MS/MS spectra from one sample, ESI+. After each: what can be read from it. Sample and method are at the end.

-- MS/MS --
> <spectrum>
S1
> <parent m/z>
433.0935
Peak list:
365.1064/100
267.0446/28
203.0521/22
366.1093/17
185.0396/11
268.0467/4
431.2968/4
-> Ranked ion formulas (unconfirmed): C20H18N4NaO4S+ 0.08. Retention 722 s.

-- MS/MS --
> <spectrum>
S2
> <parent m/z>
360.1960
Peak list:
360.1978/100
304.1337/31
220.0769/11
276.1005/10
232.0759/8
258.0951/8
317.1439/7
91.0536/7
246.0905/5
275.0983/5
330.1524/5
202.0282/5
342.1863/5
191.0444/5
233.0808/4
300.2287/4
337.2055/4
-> Losses from the precursor: H2O to 342.1863, C4H8 to 304.1337. Fragments with one fitting formula: 91.0536 C7H7+. Possible markers: 91.0536 (benzyl or tropylium). Retention 492 s.

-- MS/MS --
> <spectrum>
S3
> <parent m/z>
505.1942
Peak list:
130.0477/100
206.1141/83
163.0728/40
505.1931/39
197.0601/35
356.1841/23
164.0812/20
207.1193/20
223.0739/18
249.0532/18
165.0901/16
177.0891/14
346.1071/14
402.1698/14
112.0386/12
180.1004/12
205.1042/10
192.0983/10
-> Fragments with one fitting formula: 112.0386 C5H6NO2+. Retention 343 s.

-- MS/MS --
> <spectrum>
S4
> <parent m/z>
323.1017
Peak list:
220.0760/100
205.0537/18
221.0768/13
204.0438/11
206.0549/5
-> Ranked ion formulas (unconfirmed): C10H19N4O6S+ 0.10. Retention 299 s.

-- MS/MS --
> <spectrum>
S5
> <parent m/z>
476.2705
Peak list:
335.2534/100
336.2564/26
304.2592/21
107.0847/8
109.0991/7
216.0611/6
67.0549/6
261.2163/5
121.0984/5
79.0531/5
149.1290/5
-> Fragments with one fitting formula: 107.0847 C8H11+, 67.0549 C5H7+. Retention 358 s.

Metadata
Organism or sample type: Mus musculus
Instrument: impact
Sample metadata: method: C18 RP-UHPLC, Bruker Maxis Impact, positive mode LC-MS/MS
